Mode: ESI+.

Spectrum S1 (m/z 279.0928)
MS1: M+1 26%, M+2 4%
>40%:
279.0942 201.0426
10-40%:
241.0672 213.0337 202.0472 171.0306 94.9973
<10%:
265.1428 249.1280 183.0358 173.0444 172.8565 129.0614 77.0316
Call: Composition C18H16OP+; not identified further. Much of the strong signal is not assigned to this ion. Retention 11.7 min. Energy setting: 15.

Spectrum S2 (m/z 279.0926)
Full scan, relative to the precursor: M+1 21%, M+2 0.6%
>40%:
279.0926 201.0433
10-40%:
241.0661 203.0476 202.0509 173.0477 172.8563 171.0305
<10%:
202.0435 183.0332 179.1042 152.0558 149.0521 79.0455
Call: Tentatively Triphenylphosphine oxide, O=P(c1ccccc1)(c1ccccc1)c1ccccc1 (C18H15OP, [M+H]+). Class: Benzene and substituted derivatives. (p = 0.62). Retention 11.7 min. Energy setting: 15.
Fragment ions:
- 279.0926 = precursor
- 201.0433 = C12H10OP+ (C6H6 lost)
Structure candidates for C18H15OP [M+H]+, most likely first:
- Triphenylphosphine oxide, O=P(c1ccccc1)(c1ccccc1)c1ccccc1: 62%
- something else: 38%

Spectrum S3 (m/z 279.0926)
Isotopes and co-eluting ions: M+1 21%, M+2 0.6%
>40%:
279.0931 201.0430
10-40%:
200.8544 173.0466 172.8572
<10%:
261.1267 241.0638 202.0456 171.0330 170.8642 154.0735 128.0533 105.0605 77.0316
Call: Composition C18H16OP+; not identified further. Much of the strong signal is not assigned to this ion. Retention 11.7 min. Energy setting: 15.

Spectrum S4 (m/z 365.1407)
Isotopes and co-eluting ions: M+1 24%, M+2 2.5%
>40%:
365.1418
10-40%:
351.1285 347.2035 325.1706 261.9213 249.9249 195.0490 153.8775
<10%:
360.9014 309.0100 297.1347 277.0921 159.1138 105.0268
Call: Formula: undetermined. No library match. Retention 11.7 min. Energy setting: 15.

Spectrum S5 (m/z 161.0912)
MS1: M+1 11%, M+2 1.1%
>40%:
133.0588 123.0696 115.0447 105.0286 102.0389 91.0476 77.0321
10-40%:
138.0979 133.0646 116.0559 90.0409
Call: Best ion formula, uncertain: C6H13N2O3+. This scan alone may not settle the call. Much of the strong signal is not assigned to this ion. Retention 11.7 min. Energy setting: 15.

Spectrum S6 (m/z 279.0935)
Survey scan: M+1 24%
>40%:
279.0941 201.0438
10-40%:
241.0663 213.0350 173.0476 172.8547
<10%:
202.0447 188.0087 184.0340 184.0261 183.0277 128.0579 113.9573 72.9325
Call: Tentatively Triphenylphosphine oxide, O=P(c1ccccc1)(c1ccccc1)c1ccccc1 (C18H15OP, [M+H]+). Class: Benzene and substituted derivatives. (p = 0.62). Retention 11.7 min. Energy setting: 15.
Fragment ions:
- 279.0941 = precursor
- 201.0438 = C12H10OP+ (C6H6 lost)
Structure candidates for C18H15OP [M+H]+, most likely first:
- Triphenylphosphine oxide, O=P(c1ccccc1)(c1ccccc1)c1ccccc1: 62%
- something else: 38%

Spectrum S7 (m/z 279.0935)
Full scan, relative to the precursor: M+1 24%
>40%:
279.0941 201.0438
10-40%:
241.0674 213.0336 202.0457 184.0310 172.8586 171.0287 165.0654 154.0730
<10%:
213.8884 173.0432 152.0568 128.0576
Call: Tentatively Triphenylphosphine oxide, O=P(c1ccccc1)(c1ccccc1)c1ccccc1 (C18H15OP, [M+H]+). Retention 11.8 min. Energy setting: 15.

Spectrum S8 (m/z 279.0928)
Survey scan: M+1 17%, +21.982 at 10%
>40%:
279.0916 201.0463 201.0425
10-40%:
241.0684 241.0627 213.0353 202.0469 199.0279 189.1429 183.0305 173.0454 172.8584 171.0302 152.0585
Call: Composition C18H16OP+; not identified further. Much of the strong signal is not assigned to this ion. Retention 11.8 min. Energy setting: 15.

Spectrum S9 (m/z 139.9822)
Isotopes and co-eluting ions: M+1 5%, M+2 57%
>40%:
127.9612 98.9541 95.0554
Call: Likely inorganic or metal-containing ion. This scan alone may not settle the call. (p = 0.78). Retention 11.8 min. Energy setting: 15.

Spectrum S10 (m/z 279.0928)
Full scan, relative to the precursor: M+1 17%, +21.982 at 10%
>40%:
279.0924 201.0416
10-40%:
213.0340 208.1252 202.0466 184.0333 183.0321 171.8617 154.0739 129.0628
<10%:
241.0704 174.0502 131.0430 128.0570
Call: Composition C18H16OP+; not identified further. Much of the strong signal is not assigned to this ion. Retention 11.8 min. Energy setting: 15.

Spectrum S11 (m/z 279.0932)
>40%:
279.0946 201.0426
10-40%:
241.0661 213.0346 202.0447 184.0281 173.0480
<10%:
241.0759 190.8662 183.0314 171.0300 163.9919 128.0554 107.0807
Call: Composition C18H16OP+; not identified further. Much of the strong signal is not assigned to this ion. Retention 11.8 min. Energy setting: 15.

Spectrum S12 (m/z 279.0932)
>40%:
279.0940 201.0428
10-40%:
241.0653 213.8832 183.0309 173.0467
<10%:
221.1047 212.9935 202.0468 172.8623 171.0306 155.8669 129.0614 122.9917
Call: Composition C18H16OP+; not identified further. Much of the strong signal is not assigned to this ion. Retention 11.9 min. Energy setting: 15.

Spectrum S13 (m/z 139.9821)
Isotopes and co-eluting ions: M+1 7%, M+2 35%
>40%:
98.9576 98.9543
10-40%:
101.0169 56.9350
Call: Likely inorganic or metal-containing ion. This scan alone may not settle the call. (p = 0.78). Retention 11.9 min. Energy setting: 15.

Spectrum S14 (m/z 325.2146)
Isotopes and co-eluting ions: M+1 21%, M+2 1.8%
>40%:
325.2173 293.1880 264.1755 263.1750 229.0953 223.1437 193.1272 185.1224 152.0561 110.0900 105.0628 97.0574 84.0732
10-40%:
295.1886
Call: Losses from the precursor: CH4O to 293.1880. Formula: undetermined. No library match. Retention 11.9 min. Energy setting: 15.

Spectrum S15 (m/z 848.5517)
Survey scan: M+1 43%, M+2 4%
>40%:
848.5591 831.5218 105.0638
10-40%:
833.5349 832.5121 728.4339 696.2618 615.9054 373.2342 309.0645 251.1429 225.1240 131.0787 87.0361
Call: Losses from the precursor: NH3 to 831.5218. Formula: undetermined. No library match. Retention 11.9 min. Energy setting: 15.

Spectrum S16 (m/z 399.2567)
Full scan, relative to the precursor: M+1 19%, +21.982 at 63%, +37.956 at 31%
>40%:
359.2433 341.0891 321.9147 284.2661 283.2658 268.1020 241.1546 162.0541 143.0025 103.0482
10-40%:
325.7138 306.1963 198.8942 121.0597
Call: Formula: undetermined. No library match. Retention 12.1 min. Energy setting: 15.

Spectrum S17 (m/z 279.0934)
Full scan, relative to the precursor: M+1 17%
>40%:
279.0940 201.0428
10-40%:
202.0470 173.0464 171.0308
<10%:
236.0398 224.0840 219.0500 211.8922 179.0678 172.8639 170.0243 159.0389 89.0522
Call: Composition C18H16OP+; not identified further. Much of the strong signal is not assigned to this ion. Retention 12.1 min. Energy setting: 15.

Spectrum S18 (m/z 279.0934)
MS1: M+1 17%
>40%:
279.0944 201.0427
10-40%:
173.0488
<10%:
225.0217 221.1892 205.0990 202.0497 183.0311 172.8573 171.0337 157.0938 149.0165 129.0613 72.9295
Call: [M+H]+ of C18H15OP, probably Triphenylphosphine oxide, O=P(c1ccccc1)(c1ccccc1)c1ccccc1. Much of the strong signal is not assigned to this ion. Retention 12.1 min. Energy setting: 15.

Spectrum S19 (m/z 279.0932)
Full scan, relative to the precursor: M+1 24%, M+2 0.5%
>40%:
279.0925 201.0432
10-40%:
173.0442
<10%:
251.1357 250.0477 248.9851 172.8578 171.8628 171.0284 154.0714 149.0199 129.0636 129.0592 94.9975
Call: Tentatively Triphenylphosphine oxide, O=P(c1ccccc1)(c1ccccc1)c1ccccc1 (C18H15OP, [M+H]+). Class: Benzene and substituted derivatives. This scan alone may not settle the call. (p = 0.58). Retention 12.1 min. Energy setting: 15.
Fragment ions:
- 279.0925 = precursor
- 201.0432 = C12H10OP+ (C6H6 lost)
Structure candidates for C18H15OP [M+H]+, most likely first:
- Triphenylphosphine oxide, O=P(c1ccccc1)(c1ccccc1)c1ccccc1: 58%
- something else: 42%

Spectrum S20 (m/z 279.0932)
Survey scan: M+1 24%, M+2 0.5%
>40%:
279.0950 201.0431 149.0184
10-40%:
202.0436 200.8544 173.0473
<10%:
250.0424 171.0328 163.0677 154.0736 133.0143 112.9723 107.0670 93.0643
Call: Composition C18H16OP+; not identified further. Much of the strong signal is not assigned to this ion. Retention 12.1 min. Energy setting: 15.

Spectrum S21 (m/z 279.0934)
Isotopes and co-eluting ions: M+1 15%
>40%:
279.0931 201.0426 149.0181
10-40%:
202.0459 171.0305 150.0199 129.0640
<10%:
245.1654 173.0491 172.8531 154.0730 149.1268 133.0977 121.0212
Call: Best ion formula, uncertain: C18H16OP+. Much of the strong signal is not assigned to this ion. Retention 12.2 min. Energy setting: 15.

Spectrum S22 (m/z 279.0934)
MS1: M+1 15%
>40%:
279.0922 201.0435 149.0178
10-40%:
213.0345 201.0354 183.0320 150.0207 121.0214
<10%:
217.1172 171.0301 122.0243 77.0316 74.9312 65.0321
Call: Tentatively Triphenylphosphine oxide, O=P(c1ccccc1)(c1ccccc1)c1ccccc1 (C18H15OP, [M+H]+). Retention 12.2 min. Energy setting: 15.

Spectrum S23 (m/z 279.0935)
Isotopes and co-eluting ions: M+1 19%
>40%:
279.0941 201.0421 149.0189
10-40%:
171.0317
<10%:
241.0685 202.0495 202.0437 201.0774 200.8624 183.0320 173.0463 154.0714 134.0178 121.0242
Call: Composition C18H16OP+; not identified further. Much of the strong signal is not assigned to this ion. Retention 12.2 min. Energy setting: 15.

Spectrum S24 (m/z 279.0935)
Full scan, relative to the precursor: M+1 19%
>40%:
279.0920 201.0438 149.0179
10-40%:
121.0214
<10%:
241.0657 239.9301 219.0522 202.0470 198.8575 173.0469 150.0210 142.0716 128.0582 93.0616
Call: Tentatively Triphenylphosphine oxide, O=P(c1ccccc1)(c1ccccc1)c1ccccc1 (C18H15OP, [M+H]+). Class: Benzene and substituted derivatives. (p = 0.62). Retention 12.2 min. Energy setting: 15.
Fragment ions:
- 279.0920 = precursor
- 201.0438 = C12H10OP+ (C6H6 lost)
Structure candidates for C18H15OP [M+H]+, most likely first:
- Triphenylphosphine oxide, O=P(c1ccccc1)(c1ccccc1)c1ccccc1: 62%
- something else: 38%

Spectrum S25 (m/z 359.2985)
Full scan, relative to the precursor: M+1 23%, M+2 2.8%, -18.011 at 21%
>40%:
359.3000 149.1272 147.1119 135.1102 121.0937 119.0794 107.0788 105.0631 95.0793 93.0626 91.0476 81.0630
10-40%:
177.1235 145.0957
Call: Formula: undetermined. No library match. Retention 12.2 min. Energy setting: 15.

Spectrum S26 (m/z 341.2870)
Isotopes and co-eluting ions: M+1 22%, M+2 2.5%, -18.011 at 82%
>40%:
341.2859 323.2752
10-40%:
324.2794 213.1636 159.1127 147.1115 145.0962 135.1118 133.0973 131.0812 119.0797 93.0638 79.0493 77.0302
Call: Losses from the precursor: H2O to 323.2752. Formula: undetermined. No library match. Retention 12.2 min. Energy setting: 15.

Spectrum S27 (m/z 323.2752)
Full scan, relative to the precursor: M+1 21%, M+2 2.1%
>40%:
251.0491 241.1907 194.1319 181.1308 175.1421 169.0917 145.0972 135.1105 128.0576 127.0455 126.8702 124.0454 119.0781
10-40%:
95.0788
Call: Formula: undetermined. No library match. Retention 12.3 min. Energy setting: 15.

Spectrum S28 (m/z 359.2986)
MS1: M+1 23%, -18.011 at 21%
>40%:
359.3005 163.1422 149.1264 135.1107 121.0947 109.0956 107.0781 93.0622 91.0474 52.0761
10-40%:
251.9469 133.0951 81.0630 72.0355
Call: Formula: undetermined. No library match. Retention 12.3 min. Energy setting: 15.

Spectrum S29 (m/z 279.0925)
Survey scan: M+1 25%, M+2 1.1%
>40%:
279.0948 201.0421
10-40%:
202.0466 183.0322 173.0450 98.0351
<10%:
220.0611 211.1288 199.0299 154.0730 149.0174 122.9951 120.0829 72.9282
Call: Composition C18H16OP+; not identified further. Much of the strong signal is not assigned to this ion. Retention 12.3 min. Energy setting: 15.

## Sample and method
Instrument: Waters SYNAPT G2-S
